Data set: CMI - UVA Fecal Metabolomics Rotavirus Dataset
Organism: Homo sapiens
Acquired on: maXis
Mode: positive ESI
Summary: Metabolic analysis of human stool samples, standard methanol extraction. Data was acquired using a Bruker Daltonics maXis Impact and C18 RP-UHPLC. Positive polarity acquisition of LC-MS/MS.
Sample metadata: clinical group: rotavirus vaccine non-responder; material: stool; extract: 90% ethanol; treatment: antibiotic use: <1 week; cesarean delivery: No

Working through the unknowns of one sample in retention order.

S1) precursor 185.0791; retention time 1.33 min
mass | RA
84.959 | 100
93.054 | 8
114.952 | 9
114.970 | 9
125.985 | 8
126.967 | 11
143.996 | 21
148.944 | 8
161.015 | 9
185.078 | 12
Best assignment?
Best ion formula, uncertain: C7H14NaO4+. The call may need more than this one scan. Some main peaks are unassigned, so the spectrum may be mixed.

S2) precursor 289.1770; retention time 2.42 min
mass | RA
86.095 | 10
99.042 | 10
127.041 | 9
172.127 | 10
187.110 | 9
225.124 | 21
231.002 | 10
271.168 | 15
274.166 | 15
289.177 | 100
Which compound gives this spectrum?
The ion is C13H25N2O5+. A better scan would help confirm this.

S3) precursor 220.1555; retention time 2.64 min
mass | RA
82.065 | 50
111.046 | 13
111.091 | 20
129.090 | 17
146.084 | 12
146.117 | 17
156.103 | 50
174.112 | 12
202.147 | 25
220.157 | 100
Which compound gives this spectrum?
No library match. No confident formula. By mass alone: 146.117 C7H16NO2+, 111.091 C6H11N2+.

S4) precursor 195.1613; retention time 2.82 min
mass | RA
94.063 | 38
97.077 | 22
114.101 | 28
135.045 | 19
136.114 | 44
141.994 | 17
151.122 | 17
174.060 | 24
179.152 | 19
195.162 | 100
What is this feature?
The ion is C10H19N4+. A better scan would help confirm this. Some main peaks are unassigned, so the spectrum may be mixed.

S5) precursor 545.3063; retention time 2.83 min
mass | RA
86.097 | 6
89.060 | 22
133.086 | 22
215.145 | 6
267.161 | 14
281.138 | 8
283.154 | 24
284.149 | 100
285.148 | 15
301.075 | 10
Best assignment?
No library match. No confident formula. By mass alone: 133.086 C6H13O3+, 89.060 C4H9O2+.

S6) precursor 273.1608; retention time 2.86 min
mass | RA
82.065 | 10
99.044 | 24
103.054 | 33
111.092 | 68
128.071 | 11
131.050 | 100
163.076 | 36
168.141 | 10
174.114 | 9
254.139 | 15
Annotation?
C16H21N2O2+; most likely C16H20N2O2 as [M+H]+. No structure assigned.
Annotated peaks: m/z 82.065 C5H8N+; m/z 99.044 C5H7O2+; m/z 103.054 C8H7+; m/z 111.092 C6H11N2+; m/z 128.071 C6H10NO2+; m/z 131.050 C9H7O+; m/z 163.076 C10H11O2+

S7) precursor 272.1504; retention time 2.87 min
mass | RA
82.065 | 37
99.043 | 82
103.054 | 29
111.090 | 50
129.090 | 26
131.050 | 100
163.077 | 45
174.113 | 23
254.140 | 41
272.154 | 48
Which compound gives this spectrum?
Best ion formula, uncertain: C13H22NO5+.

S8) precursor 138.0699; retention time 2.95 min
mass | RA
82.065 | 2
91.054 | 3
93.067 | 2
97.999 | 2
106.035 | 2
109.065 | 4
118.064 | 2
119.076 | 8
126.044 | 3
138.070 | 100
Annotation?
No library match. No confident formula. Precursor loses HF to 118.064.
